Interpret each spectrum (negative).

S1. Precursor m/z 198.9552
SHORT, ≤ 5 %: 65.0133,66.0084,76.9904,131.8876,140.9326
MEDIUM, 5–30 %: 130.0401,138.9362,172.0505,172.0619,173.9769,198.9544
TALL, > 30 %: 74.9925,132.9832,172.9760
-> Likely inorganic or metal-containing ion. (p = 0.80). Observed at 992 s. CE 35.

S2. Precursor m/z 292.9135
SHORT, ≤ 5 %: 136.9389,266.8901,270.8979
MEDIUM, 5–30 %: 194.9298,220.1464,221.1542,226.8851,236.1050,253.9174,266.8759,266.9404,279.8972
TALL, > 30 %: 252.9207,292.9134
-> Likely inorganic or metal-containing ion. (p = 0.80). Observed at 988 s. CE 35.

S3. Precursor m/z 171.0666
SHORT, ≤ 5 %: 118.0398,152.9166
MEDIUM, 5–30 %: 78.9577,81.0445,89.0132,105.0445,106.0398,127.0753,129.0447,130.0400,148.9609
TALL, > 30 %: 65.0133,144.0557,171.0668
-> Ion formula probably C9H7N4-. This spectrum alone may not be enough to confirm it. Observed at 976 s. CE 35.

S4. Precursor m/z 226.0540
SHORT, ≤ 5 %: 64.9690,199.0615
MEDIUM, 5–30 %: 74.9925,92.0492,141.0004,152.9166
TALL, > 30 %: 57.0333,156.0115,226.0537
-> Ion formula probably C10H12NO3S-. This spectrum alone may not be enough to confirm it. Observed at 1001 s. CE 35.

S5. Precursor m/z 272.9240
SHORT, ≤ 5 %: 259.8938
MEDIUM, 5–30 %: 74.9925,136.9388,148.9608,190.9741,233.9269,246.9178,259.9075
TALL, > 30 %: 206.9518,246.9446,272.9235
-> Likely inorganic or metal-containing ion. (p = 0.80). Observed at 1015 s. CE 35.

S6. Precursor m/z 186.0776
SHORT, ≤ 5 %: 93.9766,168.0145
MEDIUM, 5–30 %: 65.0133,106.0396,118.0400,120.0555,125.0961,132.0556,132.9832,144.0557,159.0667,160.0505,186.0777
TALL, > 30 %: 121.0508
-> Composition C9H8N5-; not identified further. This scan alone may not settle the call. Observed at 962 s. CE 35.

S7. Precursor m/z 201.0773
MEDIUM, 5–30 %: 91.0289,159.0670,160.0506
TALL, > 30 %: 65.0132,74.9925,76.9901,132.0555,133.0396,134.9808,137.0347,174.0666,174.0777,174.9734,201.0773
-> Precursor loses HCN to 174.0666, C2H2O to 159.0670. Small ions: 159.0670 C7H11O4-. Observed at 1025 s. CE 35.

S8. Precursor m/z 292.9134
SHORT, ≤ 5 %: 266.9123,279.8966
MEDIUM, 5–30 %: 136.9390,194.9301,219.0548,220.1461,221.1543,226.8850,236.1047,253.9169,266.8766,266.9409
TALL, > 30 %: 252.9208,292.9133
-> Likely inorganic or metal-containing ion. (p = 0.80). Observed at 1019 s. CE 35.

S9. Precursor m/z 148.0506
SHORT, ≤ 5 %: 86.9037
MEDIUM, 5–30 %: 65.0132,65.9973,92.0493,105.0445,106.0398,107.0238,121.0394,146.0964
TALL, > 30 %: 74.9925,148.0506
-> Precursor loses HCN to 121.0394, C2H2O to 106.0398. Observed at 995 s. CE 35.

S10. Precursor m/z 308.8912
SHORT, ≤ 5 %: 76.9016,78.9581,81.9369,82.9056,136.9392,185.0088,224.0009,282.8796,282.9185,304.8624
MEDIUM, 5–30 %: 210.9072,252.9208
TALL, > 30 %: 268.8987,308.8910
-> Likely inorganic or metal-containing ion. (p = 0.80). Observed at 995 s. CE 35.

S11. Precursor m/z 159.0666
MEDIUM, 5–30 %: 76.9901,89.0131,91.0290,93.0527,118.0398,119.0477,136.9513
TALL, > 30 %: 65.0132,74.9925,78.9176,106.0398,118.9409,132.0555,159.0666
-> Ion formula probably C8H7N4-. This spectrum alone may not be enough to confirm it. The spectrum may be mixed. Observed at 965 s. CE 35.

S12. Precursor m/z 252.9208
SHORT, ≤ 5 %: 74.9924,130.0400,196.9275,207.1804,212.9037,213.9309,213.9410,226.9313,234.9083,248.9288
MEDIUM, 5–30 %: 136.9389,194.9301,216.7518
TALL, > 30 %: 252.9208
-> Likely inorganic or metal-containing ion. (p = 0.80). Observed at 1014 s. CE 35.

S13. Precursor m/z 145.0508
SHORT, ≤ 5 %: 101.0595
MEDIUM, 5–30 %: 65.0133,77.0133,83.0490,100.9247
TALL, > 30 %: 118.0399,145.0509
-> Ion formula probably C6H9O4-. This spectrum alone may not be enough to confirm it. Much of the strong signal is not assigned to this ion. Observed at 977 s. CE 35.

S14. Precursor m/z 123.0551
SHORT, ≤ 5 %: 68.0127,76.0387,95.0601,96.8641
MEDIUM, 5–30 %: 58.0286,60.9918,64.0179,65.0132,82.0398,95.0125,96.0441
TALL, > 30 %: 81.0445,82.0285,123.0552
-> Precursor loses HCN to 96.0441, C2H2O to 81.0445. Observed at 979 s. CE 35.

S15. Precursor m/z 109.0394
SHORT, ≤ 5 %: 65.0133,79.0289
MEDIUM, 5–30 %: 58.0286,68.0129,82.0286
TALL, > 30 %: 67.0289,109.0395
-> Precursor loses HCN to 82.0286, C2H2O to 67.0289. Observed at 985 s. CE 35.

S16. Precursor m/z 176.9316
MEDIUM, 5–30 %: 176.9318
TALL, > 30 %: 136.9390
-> Likely inorganic or metal-containing ion. (p = 0.80). Observed at 984 s. CE 35.

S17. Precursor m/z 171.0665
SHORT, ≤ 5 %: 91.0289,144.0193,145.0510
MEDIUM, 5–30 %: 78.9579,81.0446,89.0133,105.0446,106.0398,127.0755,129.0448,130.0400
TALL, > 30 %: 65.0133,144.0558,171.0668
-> Precursor loses HCN to 144.0558. Small ions: 145.0510 C6H9O4-. Observed at 1022 s. CE 35.

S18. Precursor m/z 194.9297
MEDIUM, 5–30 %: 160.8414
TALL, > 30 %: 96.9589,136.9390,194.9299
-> Likely inorganic or metal-containing ion. (p = 0.80). Observed at 1020 s. CE 35.

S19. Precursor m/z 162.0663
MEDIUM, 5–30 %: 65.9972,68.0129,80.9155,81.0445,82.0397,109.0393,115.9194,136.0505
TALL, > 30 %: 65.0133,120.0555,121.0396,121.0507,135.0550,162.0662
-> Precursor loses HCN to 135.0550, C2H2O to 120.0555. Observed at 958 s. CE 35.

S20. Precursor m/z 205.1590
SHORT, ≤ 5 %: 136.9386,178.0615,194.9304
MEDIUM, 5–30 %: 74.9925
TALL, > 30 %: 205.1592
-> Ion formula probably C14H21O-. This scan alone may not settle the call. Observed at 979 s. CE 35.

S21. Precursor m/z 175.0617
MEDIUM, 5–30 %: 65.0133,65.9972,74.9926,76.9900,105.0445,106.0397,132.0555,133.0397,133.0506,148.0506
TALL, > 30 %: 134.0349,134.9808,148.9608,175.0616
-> Precursor loses HCN to 148.0506, C2H2O to 133.0506, HNCO to 132.0555. Observed at 960 s. CE 35.

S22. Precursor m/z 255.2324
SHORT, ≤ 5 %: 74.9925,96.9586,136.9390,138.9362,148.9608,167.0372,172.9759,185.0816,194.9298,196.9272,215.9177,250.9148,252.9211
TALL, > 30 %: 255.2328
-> C16H31O2-; most likely C16H32O2 as [M-H]-. No structure assigned. Observed at 974 s. CE 35.

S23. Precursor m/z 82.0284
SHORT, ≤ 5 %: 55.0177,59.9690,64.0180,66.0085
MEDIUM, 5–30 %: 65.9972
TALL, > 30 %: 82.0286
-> Precursor loses H2O to 64.0180, HCN to 55.0177. Observed at 973 s. CE 35.

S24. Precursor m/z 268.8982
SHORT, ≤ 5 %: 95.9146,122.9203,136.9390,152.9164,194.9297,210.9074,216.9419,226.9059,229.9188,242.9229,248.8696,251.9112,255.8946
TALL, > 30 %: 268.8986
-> Likely inorganic or metal-containing ion. (p = 0.80). Observed at 1008 s. CE 35.

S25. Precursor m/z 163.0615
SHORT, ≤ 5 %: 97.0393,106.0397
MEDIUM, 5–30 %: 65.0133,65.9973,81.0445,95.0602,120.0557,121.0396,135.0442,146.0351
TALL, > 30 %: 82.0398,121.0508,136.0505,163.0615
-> Ion formula probably C7H7N4O-. Another ion of the same compound would help confirm this. Observed at 998 s. CE 35.

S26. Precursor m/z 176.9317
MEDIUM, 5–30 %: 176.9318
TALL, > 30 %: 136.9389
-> Likely inorganic or metal-containing ion. (p = 0.80). Observed at 1016 s. CE 35.

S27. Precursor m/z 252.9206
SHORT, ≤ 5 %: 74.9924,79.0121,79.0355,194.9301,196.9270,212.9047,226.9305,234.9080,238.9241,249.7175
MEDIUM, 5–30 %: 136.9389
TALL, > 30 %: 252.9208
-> Likely inorganic or metal-containing ion. (p = 0.80). Observed at 964 s. CE 35.

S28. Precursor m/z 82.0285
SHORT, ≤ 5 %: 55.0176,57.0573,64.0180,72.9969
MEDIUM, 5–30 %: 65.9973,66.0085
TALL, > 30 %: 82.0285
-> Precursor loses H2O to 64.0180, HCN to 55.0176. Observed at 1013 s. CE 35.

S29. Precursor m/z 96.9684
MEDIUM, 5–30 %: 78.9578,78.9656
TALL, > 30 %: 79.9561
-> Likely inorganic or metal-containing ion. This scan alone may not settle the call. (p = 0.78) The spectrum may be mixed. Observed at 992 s. CE 35.

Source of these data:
Instrument: Q Exactive
Treatment: 13C7,15N-labelled homarine
Material: marine particulate matter on filter
Method: HILIC negative mode DDA
Dose: 90 nM
Setting: Puget Sound seawater, 8 m depth, summer
Latitude and longitude as deposited: 48.15 N, 123.01 W
Time: 48 hours
Dataset: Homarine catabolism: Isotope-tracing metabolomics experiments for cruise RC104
